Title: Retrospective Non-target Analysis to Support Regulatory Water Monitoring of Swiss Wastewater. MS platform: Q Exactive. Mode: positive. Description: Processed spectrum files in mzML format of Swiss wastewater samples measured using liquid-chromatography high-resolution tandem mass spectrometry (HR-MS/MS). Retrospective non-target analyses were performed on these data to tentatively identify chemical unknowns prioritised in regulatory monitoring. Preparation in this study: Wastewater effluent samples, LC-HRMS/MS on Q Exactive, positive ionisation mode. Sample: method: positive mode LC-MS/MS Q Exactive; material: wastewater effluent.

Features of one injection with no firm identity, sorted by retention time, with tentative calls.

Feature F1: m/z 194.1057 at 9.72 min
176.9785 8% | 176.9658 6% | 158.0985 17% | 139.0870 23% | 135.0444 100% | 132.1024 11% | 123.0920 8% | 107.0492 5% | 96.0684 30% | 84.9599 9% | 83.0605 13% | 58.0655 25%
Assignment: By mass alone: 139.0870 C7H11N2O+, 123.0920 C7H11N2+, 83.0605 C4H7N2+, 58.0655 C3H8N+.

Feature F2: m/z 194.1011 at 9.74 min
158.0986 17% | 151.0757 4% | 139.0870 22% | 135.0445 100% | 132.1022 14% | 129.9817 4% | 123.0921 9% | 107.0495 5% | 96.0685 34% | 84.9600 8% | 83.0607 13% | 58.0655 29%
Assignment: By mass alone: 132.1022 C6H14NO2+, 83.0607 C4H7N2+, 58.0655 C3H8N+.

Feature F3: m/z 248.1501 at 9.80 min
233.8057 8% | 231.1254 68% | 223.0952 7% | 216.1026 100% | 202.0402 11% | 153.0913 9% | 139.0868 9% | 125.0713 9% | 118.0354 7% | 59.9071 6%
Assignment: By mass alone: 139.0868 C7H11N2O+, 125.0713 C6H9N2O+.

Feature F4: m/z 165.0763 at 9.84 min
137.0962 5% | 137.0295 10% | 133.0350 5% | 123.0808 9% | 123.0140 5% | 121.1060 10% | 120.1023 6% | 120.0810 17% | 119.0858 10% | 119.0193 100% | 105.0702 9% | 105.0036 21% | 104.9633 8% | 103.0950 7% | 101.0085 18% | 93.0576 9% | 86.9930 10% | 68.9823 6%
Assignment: Not annotated.

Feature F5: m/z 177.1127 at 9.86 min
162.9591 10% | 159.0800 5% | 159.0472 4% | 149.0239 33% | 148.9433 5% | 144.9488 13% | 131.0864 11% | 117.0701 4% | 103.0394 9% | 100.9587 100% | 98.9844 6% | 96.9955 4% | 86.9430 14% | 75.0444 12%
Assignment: Best ion formula, uncertain: C8H17O4+. This spectrum alone may not be enough to confirm it. Much of the strong signal is not assigned to this ion.

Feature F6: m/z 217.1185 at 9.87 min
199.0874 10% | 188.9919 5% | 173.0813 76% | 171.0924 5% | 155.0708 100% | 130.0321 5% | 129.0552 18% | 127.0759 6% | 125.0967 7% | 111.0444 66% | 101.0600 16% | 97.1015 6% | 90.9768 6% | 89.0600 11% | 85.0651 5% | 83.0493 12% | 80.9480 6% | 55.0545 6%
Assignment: By mass alone: 173.0813 C8H13O4+, 155.0708 C8H11O3+, 129.0552 C6H9O3+, 127.0759 C7H11O2+, 125.0967 C8H13O+, 111.0444 C6H7O2+, 101.0600 C5H9O2+, 97.1015 C7H13+, 89.0600 C4H9O2+, 85.0651 C5H9O+, 83.0493 C5H7O+, 55.0545 C4H7+.

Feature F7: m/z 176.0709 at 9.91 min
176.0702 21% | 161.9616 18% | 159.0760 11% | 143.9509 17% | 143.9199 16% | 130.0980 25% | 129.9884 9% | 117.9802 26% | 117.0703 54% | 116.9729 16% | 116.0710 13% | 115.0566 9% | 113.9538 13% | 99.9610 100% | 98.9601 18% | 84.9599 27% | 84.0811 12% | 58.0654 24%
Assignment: Best ion formula, uncertain: C10H10NO2+. This spectrum alone may not be enough to confirm it. Much of the strong signal is not assigned to this ion.

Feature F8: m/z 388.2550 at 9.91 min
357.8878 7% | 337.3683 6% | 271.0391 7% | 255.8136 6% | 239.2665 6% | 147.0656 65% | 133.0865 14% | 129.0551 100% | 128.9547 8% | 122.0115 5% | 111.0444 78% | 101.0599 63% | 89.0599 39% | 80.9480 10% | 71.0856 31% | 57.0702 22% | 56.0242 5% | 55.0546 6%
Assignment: Reads as magnesium adduct ion (MgC18H38NO6+).

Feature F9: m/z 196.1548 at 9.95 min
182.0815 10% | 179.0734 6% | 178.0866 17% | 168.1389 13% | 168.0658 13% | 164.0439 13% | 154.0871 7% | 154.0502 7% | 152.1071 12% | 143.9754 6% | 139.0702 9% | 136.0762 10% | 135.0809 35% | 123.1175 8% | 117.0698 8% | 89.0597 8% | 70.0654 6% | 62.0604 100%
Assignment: Ion formula C8H22NO4+; adduct and structure open. A better scan would help confirm this.

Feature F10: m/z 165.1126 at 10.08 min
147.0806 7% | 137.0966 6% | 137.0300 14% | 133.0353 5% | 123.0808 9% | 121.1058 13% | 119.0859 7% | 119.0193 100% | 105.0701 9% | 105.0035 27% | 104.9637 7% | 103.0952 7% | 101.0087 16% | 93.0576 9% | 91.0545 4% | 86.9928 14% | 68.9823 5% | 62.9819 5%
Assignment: Best ion formula, uncertain: C7H17O4+. This spectrum alone may not be enough to confirm it. Much of the strong signal is not assigned to this ion.

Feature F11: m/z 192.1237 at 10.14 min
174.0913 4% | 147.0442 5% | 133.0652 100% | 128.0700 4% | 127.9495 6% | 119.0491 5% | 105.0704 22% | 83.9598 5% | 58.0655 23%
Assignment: Best ion formula, uncertain: C8H18NO4+. This spectrum alone may not be enough to confirm it.

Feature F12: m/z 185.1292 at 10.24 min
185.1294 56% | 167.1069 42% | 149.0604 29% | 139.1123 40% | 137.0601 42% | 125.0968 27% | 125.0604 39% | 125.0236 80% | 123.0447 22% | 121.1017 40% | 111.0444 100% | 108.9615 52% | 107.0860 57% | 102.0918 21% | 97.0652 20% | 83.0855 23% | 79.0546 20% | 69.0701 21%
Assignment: Best ion formula, uncertain: C9H17N2O2+. This spectrum alone may not be enough to confirm it.
Assigned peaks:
  69.0701: C5H9+
  79.0546: C6H7+
  83.0855: C6H11+
  97.0652: C6H9O+ (loss of C3H8N2O)
  102.0918: C5H12NO+ (loss of C4H5NO)
  107.0860: C8H11+ (loss of CH6N2O2)
  111.0444: C6H7O2+ (loss of C3H10N2)
  125.0604: C7H9O2+ (loss of C2H8N2)
  125.0968: C8H13O+ (loss of CH4N2O)
  185.1294: C9H17N2O2+ (precursor)

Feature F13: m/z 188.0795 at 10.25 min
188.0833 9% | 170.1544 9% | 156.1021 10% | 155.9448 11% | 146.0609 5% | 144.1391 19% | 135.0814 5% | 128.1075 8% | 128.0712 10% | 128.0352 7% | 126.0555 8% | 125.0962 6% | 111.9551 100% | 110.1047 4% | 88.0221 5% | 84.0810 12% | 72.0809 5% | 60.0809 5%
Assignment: By mass alone: 128.0712 C6H10NO2+, 126.0555 C6H8NO2+, 125.0962 C8H13O+, 84.0810 C5H10N+, 72.0809 C4H10N+.

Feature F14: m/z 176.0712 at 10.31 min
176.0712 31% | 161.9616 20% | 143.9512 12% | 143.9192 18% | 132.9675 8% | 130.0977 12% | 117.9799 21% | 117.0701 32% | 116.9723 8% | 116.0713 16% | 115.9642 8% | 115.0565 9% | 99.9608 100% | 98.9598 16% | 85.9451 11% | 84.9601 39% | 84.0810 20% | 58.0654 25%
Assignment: Best ion formula, uncertain: C10H10NO2+. This spectrum alone may not be enough to confirm it. Much of the strong signal is not assigned to this ion.

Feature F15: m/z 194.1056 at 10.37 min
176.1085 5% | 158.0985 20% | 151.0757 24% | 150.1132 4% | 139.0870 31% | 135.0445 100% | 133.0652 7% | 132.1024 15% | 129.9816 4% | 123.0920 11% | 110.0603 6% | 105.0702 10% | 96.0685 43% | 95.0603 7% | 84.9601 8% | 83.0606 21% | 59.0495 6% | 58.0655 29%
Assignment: By mass alone: 151.0757 C9H11O2+, 139.0870 C7H11N2O+, 123.0920 C7H11N2+, 83.0606 C4H7N2+, 59.0495 C3H7O+, 58.0655 C3H8N+.
